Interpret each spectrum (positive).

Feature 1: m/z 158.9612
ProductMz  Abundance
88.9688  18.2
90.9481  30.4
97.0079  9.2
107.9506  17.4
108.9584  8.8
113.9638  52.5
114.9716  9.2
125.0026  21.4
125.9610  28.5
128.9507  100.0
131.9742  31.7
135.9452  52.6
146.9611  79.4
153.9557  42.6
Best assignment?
Likely inorganic or metal-containing ion. RT 12 s.

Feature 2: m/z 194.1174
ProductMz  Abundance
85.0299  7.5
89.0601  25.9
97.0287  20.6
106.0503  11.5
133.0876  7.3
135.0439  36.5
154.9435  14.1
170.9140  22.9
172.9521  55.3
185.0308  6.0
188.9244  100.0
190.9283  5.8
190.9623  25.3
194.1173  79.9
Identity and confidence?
Ion formula C11H16NO2+; adduct and structure open. A better scan would help confirm this. Much of the strong signal is not assigned to this ion. RT 17 s.

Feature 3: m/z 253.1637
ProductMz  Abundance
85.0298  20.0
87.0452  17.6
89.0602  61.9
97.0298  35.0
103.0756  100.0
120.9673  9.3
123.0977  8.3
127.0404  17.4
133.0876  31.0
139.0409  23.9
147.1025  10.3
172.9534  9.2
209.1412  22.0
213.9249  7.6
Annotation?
Ion C11H25O6+, likely [M+H]+ of C11H24O6; structure open. Likely class: Organooxygen compounds. A better scan would help confirm this. RT 16 s.
Annotated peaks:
89.0602 C4H9O2+
103.0756 C5H11O2+
147.1025 C7H15O3+
Structure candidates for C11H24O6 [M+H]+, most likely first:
2,5,8,11,14-Pentaoxahexadecan-16-ol, COCCOCCOCCOCCOCCO: 0.11
none of these: 0.89

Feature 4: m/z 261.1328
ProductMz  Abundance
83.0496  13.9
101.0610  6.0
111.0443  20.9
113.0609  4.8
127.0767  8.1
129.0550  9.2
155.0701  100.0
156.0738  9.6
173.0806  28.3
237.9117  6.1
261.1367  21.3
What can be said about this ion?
Probably not a sample metabolite as such: magnesium adduct ion, MgC12H19N3O2+. RT 9 s.

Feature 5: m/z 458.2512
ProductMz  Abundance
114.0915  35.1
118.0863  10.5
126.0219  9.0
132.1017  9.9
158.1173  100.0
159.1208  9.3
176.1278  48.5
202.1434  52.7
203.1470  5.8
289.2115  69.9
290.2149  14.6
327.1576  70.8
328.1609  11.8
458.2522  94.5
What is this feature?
Fragments with one fitting formula: 118.0863 C5H12NO2+, 114.0915 C6H12NO+. RT 21 s.

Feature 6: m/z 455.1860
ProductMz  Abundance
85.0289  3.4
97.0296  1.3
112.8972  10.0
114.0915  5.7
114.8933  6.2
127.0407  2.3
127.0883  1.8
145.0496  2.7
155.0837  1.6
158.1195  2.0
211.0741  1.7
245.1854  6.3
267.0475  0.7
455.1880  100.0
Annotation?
Fragments with one fitting formula: 114.0915 C6H12NO+, 85.0289 C4H5O2+. RT 17 s.

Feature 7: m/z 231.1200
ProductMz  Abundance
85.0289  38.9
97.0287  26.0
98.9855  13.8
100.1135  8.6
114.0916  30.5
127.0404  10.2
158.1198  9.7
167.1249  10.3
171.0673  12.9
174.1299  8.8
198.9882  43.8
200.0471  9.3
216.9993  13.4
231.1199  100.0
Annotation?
Best ion formula, uncertain: C9H20NaO5+. A better scan would help confirm this. RT 17 s.

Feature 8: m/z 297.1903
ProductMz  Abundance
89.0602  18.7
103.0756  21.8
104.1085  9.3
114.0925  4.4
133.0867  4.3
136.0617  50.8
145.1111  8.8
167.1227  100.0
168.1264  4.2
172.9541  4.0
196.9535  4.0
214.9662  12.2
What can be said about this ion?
Ion formula C13H29O7+; adduct and structure open. A better scan would help confirm this. Much of the strong signal is not assigned to this ion. RT 16 s.

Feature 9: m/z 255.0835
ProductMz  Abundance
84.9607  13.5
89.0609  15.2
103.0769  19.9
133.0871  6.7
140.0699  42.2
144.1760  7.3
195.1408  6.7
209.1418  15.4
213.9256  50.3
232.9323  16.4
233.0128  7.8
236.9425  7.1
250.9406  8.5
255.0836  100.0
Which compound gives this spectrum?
Best ion formula, uncertain: C10H16NaO6+. Another ion of the same compound would help confirm this. Much of the strong signal is not assigned to this ion. RT 13 s.

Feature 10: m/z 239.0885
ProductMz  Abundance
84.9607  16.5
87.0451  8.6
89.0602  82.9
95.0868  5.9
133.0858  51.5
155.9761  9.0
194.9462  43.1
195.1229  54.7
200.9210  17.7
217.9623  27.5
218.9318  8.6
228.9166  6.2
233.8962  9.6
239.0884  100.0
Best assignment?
Ion formula C10H16NaO5+; adduct and structure open. Another ion of the same compound would help confirm this. RT 11 s.

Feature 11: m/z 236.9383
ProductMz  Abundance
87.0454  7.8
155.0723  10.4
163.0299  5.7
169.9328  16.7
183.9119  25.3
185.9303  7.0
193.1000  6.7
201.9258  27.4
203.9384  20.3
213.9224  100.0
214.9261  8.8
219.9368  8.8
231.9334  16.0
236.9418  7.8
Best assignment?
Likely inorganic or metal-containing ion. RT 14 s.

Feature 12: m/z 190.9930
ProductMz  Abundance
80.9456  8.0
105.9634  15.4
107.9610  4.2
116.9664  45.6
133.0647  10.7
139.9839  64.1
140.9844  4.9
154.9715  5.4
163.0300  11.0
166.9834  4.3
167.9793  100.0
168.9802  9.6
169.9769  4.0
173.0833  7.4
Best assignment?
Likely inorganic or metal-containing ion. RT 14 s.

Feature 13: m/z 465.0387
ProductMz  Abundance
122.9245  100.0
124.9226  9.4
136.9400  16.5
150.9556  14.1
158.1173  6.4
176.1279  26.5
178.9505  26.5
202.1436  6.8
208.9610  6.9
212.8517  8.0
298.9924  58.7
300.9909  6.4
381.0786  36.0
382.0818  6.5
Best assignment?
Likely inorganic or metal-containing ion. RT 21 s.

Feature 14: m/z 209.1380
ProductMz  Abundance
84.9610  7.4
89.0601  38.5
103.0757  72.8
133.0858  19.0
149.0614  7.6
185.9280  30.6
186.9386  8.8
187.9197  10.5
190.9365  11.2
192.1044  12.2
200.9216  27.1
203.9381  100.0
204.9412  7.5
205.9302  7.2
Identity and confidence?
Ion formula C9H21O5+; adduct and structure open. Much of the strong signal is not assigned to this ion. RT 15 s.

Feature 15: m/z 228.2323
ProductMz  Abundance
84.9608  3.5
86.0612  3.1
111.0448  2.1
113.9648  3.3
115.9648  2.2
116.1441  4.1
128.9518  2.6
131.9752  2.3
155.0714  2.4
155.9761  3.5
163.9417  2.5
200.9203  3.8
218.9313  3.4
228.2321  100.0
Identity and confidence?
Best ion formula, uncertain: C14H30NO+. RT 10 s.

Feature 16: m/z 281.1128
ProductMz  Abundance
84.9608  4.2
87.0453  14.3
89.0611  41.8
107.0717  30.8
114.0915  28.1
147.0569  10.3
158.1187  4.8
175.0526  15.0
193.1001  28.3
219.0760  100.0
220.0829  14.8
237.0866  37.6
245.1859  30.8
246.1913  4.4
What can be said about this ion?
Best ion formula, uncertain: C13H17N2O5+. A better scan would help confirm this. RT 16 s.

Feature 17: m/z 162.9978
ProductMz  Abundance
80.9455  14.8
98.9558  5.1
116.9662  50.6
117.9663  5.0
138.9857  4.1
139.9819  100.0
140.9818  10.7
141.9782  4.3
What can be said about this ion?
Likely inorganic or metal-containing ion. RT 13 s.

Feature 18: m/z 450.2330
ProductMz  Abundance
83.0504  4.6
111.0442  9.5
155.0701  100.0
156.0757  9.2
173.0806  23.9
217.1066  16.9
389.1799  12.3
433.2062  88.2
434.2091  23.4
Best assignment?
Likely 1,4,7,14,17,20-hexaoxacyclohexacosane-8,13,21,26-tetrone, O=C1CCCCC(=O)OCCOCCOC(=O)CCCCC(=O)OCCOCCO1 (C20H32O10, [M+NH4]+). Likely class: Carboxylic acids and derivatives. RT 16 s.
Annotated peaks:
111.0442 C6H7O2+
173.0806 C8H13O4+
217.1066 C10H17O5+
389.1799 C18H29O9+
433.2062 C20H33O10+
Structure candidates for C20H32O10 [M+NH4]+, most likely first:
1,4,7,14,17,20-hexaoxacyclohexacosane-8,13,21,26-tetrone, O=C1CCCCC(=O)OCCOCCOC(=O)CCCCC(=O)OCCOCCO1: 0.74
none of these: 0.26

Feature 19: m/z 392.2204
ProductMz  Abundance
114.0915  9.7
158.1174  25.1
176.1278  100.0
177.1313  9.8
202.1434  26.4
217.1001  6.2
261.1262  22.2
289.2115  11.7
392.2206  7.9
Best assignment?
Fragments with one fitting formula: 114.0915 C6H12NO+. Candidate ion formulas, none certain: C17H34N3O5S+ (score 0.21, explains 94%). RT 20 s.

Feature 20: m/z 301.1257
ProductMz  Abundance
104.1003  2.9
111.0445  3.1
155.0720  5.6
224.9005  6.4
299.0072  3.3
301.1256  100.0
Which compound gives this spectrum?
Best ion formula, uncertain: C12H22NaO7+. A better scan would help confirm this. RT 14 s.

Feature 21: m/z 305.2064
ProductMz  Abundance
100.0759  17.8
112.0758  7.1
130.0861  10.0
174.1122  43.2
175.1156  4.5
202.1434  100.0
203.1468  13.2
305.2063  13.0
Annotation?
Candidate ion formulas, none certain: C14H29N2O5+ (score 0.73, explains 82%). If right, neutral C14H28N2O5, [M+H]+. Assuming C14H29N2O5+: main product ions: 202.1434 C10H20NO3+, 174.1122 C8H16NO3+, 130.0861 C6H12NO2+, 112.0758 C6H10NO+, 100.0759 C5H10NO+. RT 19 s.

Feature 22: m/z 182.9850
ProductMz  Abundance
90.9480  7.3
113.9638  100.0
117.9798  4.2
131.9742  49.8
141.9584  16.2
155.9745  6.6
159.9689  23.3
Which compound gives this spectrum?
Likely inorganic or metal-containing ion. RT 12 s.

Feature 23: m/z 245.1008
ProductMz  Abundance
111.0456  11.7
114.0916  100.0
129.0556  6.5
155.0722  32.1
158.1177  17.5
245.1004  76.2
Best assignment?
Best ion formula, uncertain: C10H14N4NaO2+. A better scan would help confirm this. RT 15 s.
Annotated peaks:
114.0916 C6H12NO+
245.1004 precursor

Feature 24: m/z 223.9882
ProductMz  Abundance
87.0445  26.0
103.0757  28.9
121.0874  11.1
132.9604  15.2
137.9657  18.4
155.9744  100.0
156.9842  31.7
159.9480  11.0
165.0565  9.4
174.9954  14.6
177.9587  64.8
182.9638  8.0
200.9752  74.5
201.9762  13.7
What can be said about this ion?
Likely inorganic or metal-containing ion. RT 13 s.

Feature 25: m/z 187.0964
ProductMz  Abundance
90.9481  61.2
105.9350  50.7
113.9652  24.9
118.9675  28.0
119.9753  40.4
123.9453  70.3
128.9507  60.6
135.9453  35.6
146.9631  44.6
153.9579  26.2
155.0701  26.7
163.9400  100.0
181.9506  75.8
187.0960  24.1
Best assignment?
Likely inorganic or metal-containing ion. A better scan would help confirm this. RT 10 s.

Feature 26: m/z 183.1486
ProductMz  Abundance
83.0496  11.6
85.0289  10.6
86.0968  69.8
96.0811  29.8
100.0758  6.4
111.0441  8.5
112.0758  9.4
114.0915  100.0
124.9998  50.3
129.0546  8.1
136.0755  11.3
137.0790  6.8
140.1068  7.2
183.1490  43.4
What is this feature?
Ion C10H19N2O+, likely [M+H]+ of C10H18N2O; structure open. A better scan would help confirm this. RT 18 s.
Annotated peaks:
83.0496 C5H7O+
86.0968 C5H12N+
96.0811 C6H10N+
100.0758 C5H10NO+
112.0758 C6H10NO+
114.0915 C6H12NO+
140.1068 C8H14NO+
183.1490 precursor

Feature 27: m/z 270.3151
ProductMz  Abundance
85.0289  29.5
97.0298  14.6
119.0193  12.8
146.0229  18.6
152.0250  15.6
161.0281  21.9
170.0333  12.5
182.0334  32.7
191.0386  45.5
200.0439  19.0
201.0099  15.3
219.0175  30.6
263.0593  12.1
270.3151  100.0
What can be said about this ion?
Best ion formula, uncertain: C18H40N+. A better scan would help confirm this. Much of the strong signal is not assigned to this ion. RT 16 s.

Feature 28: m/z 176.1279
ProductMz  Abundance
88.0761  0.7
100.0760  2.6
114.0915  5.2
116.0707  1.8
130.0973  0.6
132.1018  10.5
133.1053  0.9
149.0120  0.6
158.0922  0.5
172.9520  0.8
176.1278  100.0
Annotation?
Ion C8H18NO3+, likely [M+H]+ of C8H17NO3; structure open. RT 20 s.
Annotated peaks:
88.0761 C4H10NO+
100.0760 C5H10NO+
114.0915 C6H12NO+
116.0707 C5H10NO2+
132.1018 C6H14NO2+
176.1278 precursor

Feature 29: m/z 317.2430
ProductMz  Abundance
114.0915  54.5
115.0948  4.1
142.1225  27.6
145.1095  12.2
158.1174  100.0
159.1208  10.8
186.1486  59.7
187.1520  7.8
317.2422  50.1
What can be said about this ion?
Candidate ion formulas, none certain: C16H33N2O4+ (score 0.80, explains 72%). If right, neutral C16H32N2O4, [M+H]+. Assuming C16H33N2O4+: fragments: 186.1486 C10H20NO2+, 158.1174 C8H16NO2+, 142.1225 C8H16NO+, 114.0915 C6H12NO+. RT 21 s.

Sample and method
Sample origin: Homo sapiens
Instrument: Q Exactive
Study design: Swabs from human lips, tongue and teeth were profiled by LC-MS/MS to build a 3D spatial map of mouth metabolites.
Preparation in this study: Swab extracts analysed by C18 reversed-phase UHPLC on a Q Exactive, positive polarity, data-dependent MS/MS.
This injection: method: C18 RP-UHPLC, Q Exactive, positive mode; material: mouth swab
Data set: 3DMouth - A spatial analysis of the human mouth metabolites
Tags: Human, Swab, Mouth, Teeth
MassIVE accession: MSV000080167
